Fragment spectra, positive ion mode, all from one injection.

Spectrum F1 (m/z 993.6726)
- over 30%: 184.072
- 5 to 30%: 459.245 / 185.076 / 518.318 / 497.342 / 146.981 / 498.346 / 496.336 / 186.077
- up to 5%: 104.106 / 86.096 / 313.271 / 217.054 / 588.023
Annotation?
Ion formula probably C48H101N2O14P2+. The selected precursor is its M+2 isotope peak. It comes off at 3.0 min. Energy setting: 27.

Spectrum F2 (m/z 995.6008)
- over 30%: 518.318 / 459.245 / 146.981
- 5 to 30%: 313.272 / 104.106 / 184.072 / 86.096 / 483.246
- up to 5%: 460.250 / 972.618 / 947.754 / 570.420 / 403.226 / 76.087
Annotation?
Low-mass fragments fit 104.106 C5H14NO+, 86.096 C5H12N+. It comes off at 3.0 min. Energy setting: 27.

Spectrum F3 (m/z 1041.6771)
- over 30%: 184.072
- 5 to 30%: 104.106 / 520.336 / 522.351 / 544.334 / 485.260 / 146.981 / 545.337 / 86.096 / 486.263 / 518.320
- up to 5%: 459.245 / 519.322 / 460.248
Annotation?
Low-mass fragments fit 104.106 C5H14NO+, 86.096 C5H12N+. Possible markers: 104.106 (choline). It comes off at 3.3 min. Energy setting: 27.

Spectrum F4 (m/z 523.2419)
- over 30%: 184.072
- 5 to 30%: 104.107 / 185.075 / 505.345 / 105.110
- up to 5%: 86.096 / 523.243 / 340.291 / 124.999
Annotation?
Low-mass fragments fit 104.107 C5H14NO+. Possible markers: 104.107 (choline). Formula candidates: C27H36N2NaO7+ (77% of fragment height). The spectrum may be mixed. It comes off at 3.6 min. Energy setting: 27.

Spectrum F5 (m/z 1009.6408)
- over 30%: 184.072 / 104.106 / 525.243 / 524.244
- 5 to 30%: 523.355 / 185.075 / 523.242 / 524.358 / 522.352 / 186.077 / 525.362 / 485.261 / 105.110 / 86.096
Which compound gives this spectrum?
Low-mass fragments fit 104.106 C5H14NO+, 86.096 C5H12N+. Possible markers: 104.106 (choline). It comes off at 3.7 min. Energy setting: 27.

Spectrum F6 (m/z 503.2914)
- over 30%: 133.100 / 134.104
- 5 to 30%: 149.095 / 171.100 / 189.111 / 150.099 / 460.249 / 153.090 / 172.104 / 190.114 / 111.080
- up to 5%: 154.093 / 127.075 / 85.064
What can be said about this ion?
Probably LPE 18:1, C23H46NO7P, as [M+Na]+. The selected precursor is its M+1 isotope peak. The spectrum may be mixed. It comes off at 3.9 min. Energy setting: 27.

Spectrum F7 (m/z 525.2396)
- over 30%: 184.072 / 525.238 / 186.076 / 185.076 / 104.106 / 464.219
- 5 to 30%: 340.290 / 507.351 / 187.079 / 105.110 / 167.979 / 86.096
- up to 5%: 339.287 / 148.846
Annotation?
Low-mass fragments fit 104.106 C5H14NO+, 86.096 C5H12N+. Possible markers: 104.106 (choline). The spectrum may be mixed. It comes off at 4.0 min. Energy setting: 27.

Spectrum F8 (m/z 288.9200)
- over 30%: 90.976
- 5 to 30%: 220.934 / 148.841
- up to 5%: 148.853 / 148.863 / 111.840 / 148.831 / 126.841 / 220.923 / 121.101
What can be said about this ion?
Likely inorganic or metal-containing ion. It comes off at 4.2 min. Energy setting: 27.

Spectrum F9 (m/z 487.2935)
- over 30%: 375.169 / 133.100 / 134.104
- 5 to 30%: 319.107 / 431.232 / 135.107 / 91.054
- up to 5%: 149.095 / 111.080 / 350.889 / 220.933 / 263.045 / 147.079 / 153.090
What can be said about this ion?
Low-mass fragments fit 133.100 C10H13+, 91.054 C7H7+. It comes off at 4.3 min. Energy setting: 27.

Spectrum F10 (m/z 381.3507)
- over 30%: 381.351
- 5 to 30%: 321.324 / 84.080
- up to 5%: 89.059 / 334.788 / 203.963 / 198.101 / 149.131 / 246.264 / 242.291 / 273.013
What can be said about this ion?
Low-mass fragments fit 149.131 C11H17+, 89.059 C4H9O2+, 84.080 C5H10N+. Possible markers: 84.080 (lysine or pipecolate immonium). It comes off at 4.4 min. Energy setting: 27.

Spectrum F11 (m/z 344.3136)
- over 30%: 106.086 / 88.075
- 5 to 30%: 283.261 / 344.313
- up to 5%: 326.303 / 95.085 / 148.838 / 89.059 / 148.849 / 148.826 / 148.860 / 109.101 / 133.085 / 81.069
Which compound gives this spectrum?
Likely formula C20H41NO3 ([M+H]+, ion C20H42NO3+). It comes off at 4.5 min. Energy setting: 27.
Peaks:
- m/z 88.075 C4H10NO+
- m/z 106.086 C4H12NO2+
- m/z 283.261 C18H35O2+ (loss of C2H7NO)
- m/z 326.303 C20H40NO2+ (loss of H2O)
- m/z 344.313 C20H42NO3+ (precursor)
Possible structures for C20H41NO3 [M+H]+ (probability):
- N,N-bis(2-hydroxyethyl)hexadecanamide, CCCCCCCCCCCCCCCC(=O)N(CCO)CCO (0.47)
- other (0.53)

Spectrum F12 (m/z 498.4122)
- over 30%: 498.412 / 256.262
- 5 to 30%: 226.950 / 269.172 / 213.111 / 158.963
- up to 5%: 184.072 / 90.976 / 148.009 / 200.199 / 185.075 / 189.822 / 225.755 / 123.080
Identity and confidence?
Formula candidates: C29H56NO5+ (58% of fragment height). It comes off at 4.5 min. Energy setting: 27.

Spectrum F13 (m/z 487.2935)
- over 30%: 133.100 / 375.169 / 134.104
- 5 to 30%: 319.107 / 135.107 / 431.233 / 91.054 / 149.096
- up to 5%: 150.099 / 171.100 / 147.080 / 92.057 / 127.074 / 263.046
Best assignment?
Low-mass fragments fit 133.100 C10H13+, 91.054 C7H7+. It comes off at 4.7 min. Energy setting: 27.

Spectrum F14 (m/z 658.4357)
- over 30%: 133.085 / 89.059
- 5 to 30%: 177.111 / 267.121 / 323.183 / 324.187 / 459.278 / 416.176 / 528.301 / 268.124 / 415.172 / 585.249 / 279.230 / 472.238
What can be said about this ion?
Tentatively CC(C)(C)c1cc(CCC(=O)OCC(CO)(CO)COC(=O)CCc2cc(C(C)(C)C)c(O)c(C(C)(C)C)c2)cc(C(C)(C)C)c1O (C39H60O8, [M+H]+). The selected precursor is its M+1 isotope peak. It comes off at 5.0 min. Energy setting: 27.

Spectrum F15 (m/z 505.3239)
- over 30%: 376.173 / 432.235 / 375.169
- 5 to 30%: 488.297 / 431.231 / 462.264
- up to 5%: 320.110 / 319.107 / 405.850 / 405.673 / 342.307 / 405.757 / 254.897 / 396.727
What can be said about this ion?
Ion formula probably C29H47NO4P+. The selected precursor is its M+1 isotope peak. It comes off at 5.1 min. Energy setting: 27.

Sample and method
Organism: Helicoverpa armigera
Acquired on: Thermo Fusion Tribrid Orbitrap
Material: whole larvae
Time: mid response (12-24 h)
Method: positive mode
Medium: artificial diet
Treatment: artificial diet (control)
Sample metadata: sample source: Mid
Dataset: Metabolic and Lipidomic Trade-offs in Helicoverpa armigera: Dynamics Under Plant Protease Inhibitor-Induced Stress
